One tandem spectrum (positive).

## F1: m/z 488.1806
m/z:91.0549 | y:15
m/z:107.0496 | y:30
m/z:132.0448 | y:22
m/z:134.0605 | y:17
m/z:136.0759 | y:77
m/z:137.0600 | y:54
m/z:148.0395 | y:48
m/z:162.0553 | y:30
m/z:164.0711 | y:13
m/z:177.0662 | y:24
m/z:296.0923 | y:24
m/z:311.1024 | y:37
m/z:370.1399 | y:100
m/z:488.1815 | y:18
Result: C27H26N3O6+; most likely C27H25N3O6 as [M+H]+. No structure assigned. This scan alone may not settle the call. Estimated probability 0.83. Elutes at 2.6 min.
Peak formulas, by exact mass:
- m/z 488.1815 precursor
- m/z 370.1399 C19H20N3O5+ (loss of C8H6O)
- m/z 296.0923 C17H14NO4+ (loss of C10H12N2O2)
- m/z 177.0662 C9H9N2O2+
- m/z 164.0711 C9H10NO2+
- m/z 162.0553 C9H8NO2+
- m/z 148.0395 C8H6NO2+
- m/z 137.0600 C8H9O2+
- m/z 136.0759 C8H10NO+
- m/z 134.0605 C8H8NO+
- m/z 132.0448 C8H6NO+
- m/z 107.0496 C7H7O+
- m/z 91.0549 C7H7+

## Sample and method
Organism: Mus musculus
Acquired on: Q Exactive Plus
Latitude and longitude as deposited: 35.19 N, 97.44 W
Method: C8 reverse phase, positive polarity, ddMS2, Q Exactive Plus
Treatment: uninfected control
Extract: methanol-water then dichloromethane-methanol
Health: healthy
Material: lung tissue
Project: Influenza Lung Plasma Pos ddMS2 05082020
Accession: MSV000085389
